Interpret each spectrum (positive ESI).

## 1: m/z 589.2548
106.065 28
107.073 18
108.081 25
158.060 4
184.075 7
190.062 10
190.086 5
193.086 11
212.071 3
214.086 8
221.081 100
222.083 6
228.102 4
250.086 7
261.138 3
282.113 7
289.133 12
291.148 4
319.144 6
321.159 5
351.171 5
Fragments with one fitting formula: 108.081 C7H10N+, 106.065 C7H8N+. It comes off at 3.8 min.

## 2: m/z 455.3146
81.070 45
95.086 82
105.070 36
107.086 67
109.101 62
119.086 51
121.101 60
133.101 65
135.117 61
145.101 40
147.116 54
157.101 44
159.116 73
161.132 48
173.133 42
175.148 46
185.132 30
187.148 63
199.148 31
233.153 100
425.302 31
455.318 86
Fragments with one fitting formula: 157.101 C12H13+, 119.086 C9H11+, 109.101 C8H13+, 107.086 C8H11+, 105.070 C8H9+, 95.086 C7H11+, 81.070 C6H9+. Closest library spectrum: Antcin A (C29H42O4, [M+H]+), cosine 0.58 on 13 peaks; too weak to name it. It comes off at 4.0 min.

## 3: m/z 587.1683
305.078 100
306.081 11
Unassigned. It comes off at 4.1 min.

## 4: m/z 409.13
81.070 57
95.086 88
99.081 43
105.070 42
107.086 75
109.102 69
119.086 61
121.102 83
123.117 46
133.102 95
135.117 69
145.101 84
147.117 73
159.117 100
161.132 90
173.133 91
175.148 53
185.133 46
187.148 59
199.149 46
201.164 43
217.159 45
Fragments with one fitting formula: 119.086 C9H11+, 109.102 C8H13+, 107.086 C8H11+, 105.070 C8H9+, 99.081 C6H11O+, 95.086 C7H11+, 81.070 C6H9+. It comes off at 4.3 min.

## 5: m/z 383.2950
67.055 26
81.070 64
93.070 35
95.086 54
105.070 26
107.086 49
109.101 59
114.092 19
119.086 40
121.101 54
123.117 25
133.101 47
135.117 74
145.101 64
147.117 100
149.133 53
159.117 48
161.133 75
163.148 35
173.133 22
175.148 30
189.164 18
Fragments with one fitting formula: 119.086 C9H11+, 114.092 C6H12NO+, 109.101 C8H13+, 107.086 C8H11+, 105.070 C8H9+, 95.086 C7H11+, 93.070 C7H9+, 81.070 C6H9+, 67.055 C5H7+. It comes off at 4.4 min.

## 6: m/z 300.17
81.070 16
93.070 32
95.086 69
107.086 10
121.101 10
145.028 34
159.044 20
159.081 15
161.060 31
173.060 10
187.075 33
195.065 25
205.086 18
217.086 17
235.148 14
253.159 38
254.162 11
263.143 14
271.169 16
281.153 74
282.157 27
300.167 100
Fragments with one fitting formula: 107.086 C8H11+, 95.086 C7H11+, 93.070 C7H9+, 81.070 C6H9+. It comes off at 4.4 min.

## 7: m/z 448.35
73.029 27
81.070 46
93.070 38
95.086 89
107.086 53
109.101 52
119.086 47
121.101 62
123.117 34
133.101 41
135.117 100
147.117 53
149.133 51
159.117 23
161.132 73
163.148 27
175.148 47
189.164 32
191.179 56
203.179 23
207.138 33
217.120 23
Tentative composition C28H47O4+. The selected precursor is its M+1 isotope peak. It comes off at 4.5 min.

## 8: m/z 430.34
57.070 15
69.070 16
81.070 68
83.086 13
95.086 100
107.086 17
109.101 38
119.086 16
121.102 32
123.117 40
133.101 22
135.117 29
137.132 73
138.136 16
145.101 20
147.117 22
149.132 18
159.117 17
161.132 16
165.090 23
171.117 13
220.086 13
Likely formula C28H44O3 ([M+H]+, ion C28H45O3+). The selected precursor is its M+1 isotope peak. It comes off at 4.5 min.

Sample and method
Organism or sample type: Euphorbiaceae
Mass spectrometer: Q-Exactive Plus
Preparation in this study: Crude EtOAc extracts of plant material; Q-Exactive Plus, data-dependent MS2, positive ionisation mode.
Setting: New Caledonia
Material: plant crude extract
Extract: ethyl acetate
Method: Q-Exactive Plus, ddMS2, positive mode
Project: New Caledonian Euphorbiaceae part1
MassIVE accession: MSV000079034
